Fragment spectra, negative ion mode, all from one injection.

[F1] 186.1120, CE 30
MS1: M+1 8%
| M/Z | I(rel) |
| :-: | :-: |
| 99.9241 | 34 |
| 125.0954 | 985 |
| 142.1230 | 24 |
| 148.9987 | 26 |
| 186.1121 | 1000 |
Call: [M-H]- of C9H17NO3; best candidate, uncertain: 9-amino-9-oxononanoic acid, NC(=O)CCCCCCCC(=O)O. This scan alone may not settle the call. Elutes at 104 s.
Possible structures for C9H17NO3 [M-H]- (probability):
9-amino-9-oxononanoic acid, NC(=O)CCCCCCCC(=O)O 56%
8-amino-2-methyl-8-oxooctanoic acid, CC(CCCCCC(N)=O)C(=O)O 4%
not listed 40%
Peak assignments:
125.0954: C8H13O- (CH3NO2 lost)
186.1121: C9H16NO3- (precursor)

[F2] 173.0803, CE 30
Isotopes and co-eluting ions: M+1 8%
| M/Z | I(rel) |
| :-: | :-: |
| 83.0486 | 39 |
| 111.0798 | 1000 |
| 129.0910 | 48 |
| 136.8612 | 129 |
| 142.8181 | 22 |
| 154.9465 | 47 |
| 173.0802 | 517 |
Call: Likely Suberic acid, O=C(O)CCCCCCC(=O)O (C8H14O4, [M-H]-). Likely class: Fatty Acyls. Elutes at 96 s.
Possible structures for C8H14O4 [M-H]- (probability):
Suberic acid, O=C(O)CCCCCCC(=O)O 80%
not listed 20%
Peak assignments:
111.0798: C7H11O- (CH2O3 lost)
129.0910: C7H13O2- (CO2 lost)
173.0802: C8H13O4- (precursor)

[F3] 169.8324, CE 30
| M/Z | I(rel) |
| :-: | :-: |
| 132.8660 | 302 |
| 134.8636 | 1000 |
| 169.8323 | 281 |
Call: Likely inorganic or metal-containing ion. This scan alone may not settle the call. Elutes at 97 s.

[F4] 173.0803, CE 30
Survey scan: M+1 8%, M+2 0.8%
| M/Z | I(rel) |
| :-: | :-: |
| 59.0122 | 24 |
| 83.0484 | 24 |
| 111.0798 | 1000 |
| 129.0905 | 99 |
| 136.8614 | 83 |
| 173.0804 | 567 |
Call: C8H13O4-; most likely C8H14O4 as [M-H]-. No structure assigned. Elutes at 103 s.
Possible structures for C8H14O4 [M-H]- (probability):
Suberic acid, O=C(O)CCCCCCC(=O)O 22%
2,4-dimethyladipic acid, CC(CC(=O)O)CC(C)C(=O)O 7%
not listed 71%
Peak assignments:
111.0798: C7H11O- (CH2O3 lost)
129.0905: C7H13O2- (CO2 lost)
173.0804: C8H13O4- (precursor)

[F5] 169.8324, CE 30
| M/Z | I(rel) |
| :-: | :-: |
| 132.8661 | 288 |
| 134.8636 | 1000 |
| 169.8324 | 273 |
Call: Likely inorganic or metal-containing ion. This scan alone may not settle the call. Elutes at 100 s.

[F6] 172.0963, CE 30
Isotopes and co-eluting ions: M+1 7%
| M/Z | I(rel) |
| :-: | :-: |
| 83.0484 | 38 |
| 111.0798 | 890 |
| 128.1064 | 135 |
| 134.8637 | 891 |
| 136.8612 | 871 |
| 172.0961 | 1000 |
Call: Ion formula probably C8H14NO3-. Elutes at 107 s.

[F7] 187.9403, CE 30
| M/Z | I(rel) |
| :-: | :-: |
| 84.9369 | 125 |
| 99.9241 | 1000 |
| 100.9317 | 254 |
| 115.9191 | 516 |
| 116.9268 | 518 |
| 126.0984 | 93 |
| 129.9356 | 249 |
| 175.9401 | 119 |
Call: Likely inorganic or metal-containing ion. Elutes at 102 s.

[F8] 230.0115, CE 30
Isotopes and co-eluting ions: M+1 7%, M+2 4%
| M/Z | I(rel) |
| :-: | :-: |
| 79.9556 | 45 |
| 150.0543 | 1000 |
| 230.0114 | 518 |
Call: [M-H]- of C8H9NO5S; probably Paracetamol sulfate, CC(=O)Nc1ccc(OS(=O)(=O)O)cc1 or a near isomer. Likely class: Organic sulfuric acids and derivatives. Elutes at 98 s.
Possible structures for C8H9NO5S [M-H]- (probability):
Paracetamol sulfate, CC(=O)Nc1ccc(OS(=O)(=O)O)cc1 44%
not listed 56%
Peak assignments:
150.0543: C8H8NO2- (SO3 lost)
230.0114: C8H8NO5S- (precursor)

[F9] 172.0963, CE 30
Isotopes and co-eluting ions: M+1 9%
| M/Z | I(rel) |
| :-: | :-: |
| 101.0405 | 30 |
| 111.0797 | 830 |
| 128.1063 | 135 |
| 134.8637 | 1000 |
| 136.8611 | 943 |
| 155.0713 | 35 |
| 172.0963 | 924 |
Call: Ion formula probably C8H14NO3-. Elutes at 104 s.

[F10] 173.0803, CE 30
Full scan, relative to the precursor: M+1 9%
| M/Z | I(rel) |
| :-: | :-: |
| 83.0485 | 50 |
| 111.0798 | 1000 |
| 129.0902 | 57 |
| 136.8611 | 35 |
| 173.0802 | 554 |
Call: Likely Suberic acid, O=C(O)CCCCCCC(=O)O (C8H14O4, [M-H]-). Likely class: Fatty Acyls. Elutes at 100 s.
Possible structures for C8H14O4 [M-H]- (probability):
Suberic acid, O=C(O)CCCCCCC(=O)O 82%
not listed 18%
Peak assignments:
83.0485: C5H7O- (C3H6O3 lost)
111.0798: C7H11O- (CH2O3 lost)
129.0902: C7H13O2- (CO2 lost)
173.0802: C8H13O4- (precursor)

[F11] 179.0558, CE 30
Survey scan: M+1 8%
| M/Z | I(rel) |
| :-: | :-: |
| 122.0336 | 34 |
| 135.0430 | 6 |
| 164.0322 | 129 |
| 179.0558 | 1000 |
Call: C7H7N4O2-; most likely C7H8N4O2 as [M-H]-. No structure assigned. Elutes at 98 s.
Possible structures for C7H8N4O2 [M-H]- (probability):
Theophylline, Cn1c(=O)c2[nH]cnc2n(C)c1=O 23%
1,9-dimethyl-7H-purine-6,8-dione, Cn1cnc2c([nH]c(=O)n2C)c1=O 8%
Paraxanthine, Cn1c(O)nc2ncn(C)c2c1=O 6%
1,7-dimethyl-9H-purine-6,8-dione, Cn1cnc2[nH]c(=O)n(C)c2c1=O 4%
not listed 59%
Peak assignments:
122.0336: C5H4N3O- (C2H3NO lost)
164.0322: C6H4N4O2-•
179.0558: C7H7N4O2- (precursor)

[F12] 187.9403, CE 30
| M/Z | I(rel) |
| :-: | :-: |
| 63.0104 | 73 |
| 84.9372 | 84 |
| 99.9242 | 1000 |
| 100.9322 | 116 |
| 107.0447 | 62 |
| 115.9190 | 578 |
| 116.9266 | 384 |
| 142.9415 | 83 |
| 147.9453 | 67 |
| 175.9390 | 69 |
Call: Likely inorganic or metal-containing ion. Elutes at 96 s.

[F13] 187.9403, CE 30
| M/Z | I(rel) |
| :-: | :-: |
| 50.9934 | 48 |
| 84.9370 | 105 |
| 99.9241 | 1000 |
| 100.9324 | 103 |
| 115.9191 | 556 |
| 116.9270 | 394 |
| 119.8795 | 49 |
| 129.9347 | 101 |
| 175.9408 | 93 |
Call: Likely inorganic or metal-containing ion. Elutes at 106 s.

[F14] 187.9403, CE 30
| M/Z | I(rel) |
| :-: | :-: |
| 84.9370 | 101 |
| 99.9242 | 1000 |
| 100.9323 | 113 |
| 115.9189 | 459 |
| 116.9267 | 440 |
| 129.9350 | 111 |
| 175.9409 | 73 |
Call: Likely inorganic or metal-containing ion. Elutes at 99 s.

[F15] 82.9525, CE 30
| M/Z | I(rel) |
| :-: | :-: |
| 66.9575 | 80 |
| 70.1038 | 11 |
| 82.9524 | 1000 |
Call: Likely inorganic or metal-containing ion. This scan alone may not settle the call. Elutes at 102 s.

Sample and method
Organism: Homo sapiens
Acquired on: Thermo Q Exactive Plus Orbitrap
Study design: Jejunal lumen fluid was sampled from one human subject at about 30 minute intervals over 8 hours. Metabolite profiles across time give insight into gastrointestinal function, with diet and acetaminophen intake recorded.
Material: jejunum lumen supernatant
Method: HILIC, negative mode
Time: time point 18
Sample: factor: Time point 18
Data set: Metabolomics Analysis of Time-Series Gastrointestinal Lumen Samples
